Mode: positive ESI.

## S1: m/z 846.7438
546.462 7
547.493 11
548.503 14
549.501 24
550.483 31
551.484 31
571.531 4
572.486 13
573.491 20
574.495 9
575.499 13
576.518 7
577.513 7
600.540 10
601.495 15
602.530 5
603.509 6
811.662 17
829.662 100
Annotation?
Ion formula probably C53H98NO6+. What was isolated is the M+2 isotope of that ion. tR 1611 s.

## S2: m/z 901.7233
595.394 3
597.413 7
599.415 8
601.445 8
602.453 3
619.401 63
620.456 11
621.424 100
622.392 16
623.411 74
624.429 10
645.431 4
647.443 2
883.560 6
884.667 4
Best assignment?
Composition C57H98NaO6+; not identified further. This scan alone may not settle the call. tR 1616 s.

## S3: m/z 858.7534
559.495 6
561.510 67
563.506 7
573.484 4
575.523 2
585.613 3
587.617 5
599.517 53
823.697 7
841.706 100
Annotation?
Ion formula probably C54H100NO6+. This scan alone may not settle the call. tR 1618 s.

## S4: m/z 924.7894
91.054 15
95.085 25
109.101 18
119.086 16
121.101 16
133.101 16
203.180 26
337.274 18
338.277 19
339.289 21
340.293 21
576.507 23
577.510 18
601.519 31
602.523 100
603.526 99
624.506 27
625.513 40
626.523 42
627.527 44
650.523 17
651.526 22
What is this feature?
Composition C59H104NO6+; not identified further. What was isolated is the M+2 isotope of that ion. tR 1626 s.

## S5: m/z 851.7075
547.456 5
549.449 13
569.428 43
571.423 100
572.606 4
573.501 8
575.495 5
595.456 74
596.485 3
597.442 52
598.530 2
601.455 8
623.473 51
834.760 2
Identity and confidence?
Ion formula probably C55H95O6+. This scan alone may not settle the call. Much of the strong signal is not assigned to this ion. tR 1631 s.

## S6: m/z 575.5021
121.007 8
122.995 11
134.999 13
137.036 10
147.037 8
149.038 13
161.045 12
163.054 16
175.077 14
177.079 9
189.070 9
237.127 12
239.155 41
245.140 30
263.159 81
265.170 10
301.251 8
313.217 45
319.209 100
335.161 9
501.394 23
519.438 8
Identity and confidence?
Composition C37H67O4+; not identified further. This scan alone may not settle the call. Much of the strong signal is not assigned to this ion. tR 1633 s.

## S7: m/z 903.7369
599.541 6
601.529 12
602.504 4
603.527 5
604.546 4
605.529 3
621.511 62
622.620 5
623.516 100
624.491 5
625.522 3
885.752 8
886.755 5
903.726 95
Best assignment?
Composition C57H100NaO6+; not identified further. This scan alone may not settle the call. tR 1635 s.

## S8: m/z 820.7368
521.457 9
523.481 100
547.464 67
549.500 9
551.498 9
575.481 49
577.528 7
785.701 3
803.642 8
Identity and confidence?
Composition C51H98NO6+; not identified further. tR 1635 s.

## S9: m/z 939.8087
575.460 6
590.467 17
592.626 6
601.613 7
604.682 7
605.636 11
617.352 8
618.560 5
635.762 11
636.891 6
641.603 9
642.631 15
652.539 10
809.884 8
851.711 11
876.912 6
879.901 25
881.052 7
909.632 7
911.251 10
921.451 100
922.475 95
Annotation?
Ion formula probably C59H107N2O6+. Another ion of the same compound would help confirm this. tR 1638 s.

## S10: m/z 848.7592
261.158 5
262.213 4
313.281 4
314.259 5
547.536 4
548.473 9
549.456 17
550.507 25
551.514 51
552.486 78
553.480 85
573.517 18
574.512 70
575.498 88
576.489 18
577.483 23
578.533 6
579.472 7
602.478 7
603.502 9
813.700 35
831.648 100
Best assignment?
Ion formula probably C53H100NO6+. What was isolated is the M+2 isotope of that ion. tR 1641 s.

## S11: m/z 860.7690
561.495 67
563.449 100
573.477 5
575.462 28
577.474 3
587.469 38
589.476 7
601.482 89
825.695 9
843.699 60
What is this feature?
Composition C54H102NO6+; not identified further. Much of the strong signal is not assigned to this ion. tR 1644 s.

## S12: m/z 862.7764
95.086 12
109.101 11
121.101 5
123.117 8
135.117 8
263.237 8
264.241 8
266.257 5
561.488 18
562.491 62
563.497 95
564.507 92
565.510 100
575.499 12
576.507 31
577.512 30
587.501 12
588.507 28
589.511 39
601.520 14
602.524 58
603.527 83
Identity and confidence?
Composition C54H102NO6+; not identified further. What was isolated is the M+2 isotope of that ion. tR 1649 s.

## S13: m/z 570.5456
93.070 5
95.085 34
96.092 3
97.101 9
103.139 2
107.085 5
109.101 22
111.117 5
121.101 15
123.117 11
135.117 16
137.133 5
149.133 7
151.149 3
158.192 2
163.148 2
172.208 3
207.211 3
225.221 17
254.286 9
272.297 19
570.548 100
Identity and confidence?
By mass alone: 163.148 C12H19+, 151.149 C11H19+, 149.133 C11H17+, 137.133 C10H17+, 135.117 C10H15+, 123.117 C9H15+, 121.101 C9H13+, 111.117 C8H15+, 109.101 C8H13+, 107.085 C8H11+, 97.101 C7H13+, 95.085 C7H11+, 93.070 C7H9+. tR 1655 s.

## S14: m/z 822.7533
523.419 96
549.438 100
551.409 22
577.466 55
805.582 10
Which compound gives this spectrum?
Ion formula probably C51H100NO6+. Much of the strong signal is not assigned to this ion. tR 1657 s.

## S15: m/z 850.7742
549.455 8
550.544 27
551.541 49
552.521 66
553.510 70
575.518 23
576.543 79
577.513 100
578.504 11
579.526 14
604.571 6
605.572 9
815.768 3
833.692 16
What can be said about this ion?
Composition C53H102NO6+; not identified further. What was isolated is the M+2 isotope of that ion. tR 1659 s.

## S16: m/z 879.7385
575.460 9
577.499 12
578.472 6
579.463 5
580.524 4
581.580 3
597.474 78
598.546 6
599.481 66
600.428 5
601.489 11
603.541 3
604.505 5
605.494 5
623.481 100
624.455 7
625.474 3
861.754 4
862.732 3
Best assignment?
Composition C55H100NaO6+; not identified further. This scan alone may not settle the call. Much of the strong signal is not assigned to this ion. tR 1659 s.

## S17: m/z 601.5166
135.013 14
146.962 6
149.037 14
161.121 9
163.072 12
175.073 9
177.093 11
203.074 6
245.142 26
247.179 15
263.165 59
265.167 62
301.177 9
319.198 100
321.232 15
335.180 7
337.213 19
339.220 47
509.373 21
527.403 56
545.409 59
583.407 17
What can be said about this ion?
Ion formula probably C39H69O4+. This scan alone may not settle the call. Much of the strong signal is not assigned to this ion. tR 1660 s.

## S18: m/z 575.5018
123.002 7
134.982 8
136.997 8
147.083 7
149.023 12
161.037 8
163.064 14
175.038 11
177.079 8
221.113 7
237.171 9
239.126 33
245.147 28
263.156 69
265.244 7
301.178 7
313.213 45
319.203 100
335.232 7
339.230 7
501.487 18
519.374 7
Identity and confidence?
Composition C37H67O4+; not identified further. This scan alone may not settle the call. Much of the strong signal is not assigned to this ion. tR 1661 s.

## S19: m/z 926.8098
93.070 11 C7H9+
95.085 35 C7H11+
97.101 10 C7H13+
107.085 10 C8H11+
109.101 26 C8H13+
121.101 19 C9H13+
123.117 15 C9H15+
133.101 7 C10H13+
135.117 17 C10H15+
137.132 9 C10H17+
149.133 10 C11H17+
161.133 7 C12H17+
163.148 8 C12H19+
175.148 7 C13H19+
263.237 19 C18H31O+
265.253 14 C18H33O+
291.268 12 C20H35O+
599.504 23 C39H67O4+
601.520 62 C39H69O4+
603.536 8 C39H71O4+
627.535 64 C41H71O4+
629.551 100 C41H73O4+
Best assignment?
Ion formula probably C59H108NO6+. tR 1661 s.

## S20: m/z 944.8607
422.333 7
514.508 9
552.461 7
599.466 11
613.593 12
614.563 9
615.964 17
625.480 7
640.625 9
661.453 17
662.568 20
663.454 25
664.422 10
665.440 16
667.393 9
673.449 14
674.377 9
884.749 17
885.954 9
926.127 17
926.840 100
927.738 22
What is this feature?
Ion formula probably C60H114NO6+. tR 1663 s.

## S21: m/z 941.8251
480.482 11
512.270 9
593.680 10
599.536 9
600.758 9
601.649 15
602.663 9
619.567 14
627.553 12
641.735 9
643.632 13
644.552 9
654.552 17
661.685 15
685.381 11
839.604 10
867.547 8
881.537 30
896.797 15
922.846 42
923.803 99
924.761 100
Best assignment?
Ion formula probably C59H109N2O6+. Another ion of the same compound would help confirm this. tR 1663 s.

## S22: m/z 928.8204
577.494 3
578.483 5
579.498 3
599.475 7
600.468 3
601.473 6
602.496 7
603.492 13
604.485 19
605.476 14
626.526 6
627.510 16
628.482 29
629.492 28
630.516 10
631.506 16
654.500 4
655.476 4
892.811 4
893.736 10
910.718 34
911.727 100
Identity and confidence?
Composition C59H108NO6+; not identified further. What was isolated is the M+2 isotope of that ion. tR 1668 s.

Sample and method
Organism: Homo sapiens
Acquired on: LTQ Velos ETD
Study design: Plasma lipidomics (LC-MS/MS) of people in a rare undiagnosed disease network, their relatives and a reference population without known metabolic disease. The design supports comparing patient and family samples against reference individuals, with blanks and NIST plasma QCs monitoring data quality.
Run details: method: LC-MS/MS lipidomics positive mode; clinical group: undiagnosed disease network participant (proband or relative); material: blood plasma
Title: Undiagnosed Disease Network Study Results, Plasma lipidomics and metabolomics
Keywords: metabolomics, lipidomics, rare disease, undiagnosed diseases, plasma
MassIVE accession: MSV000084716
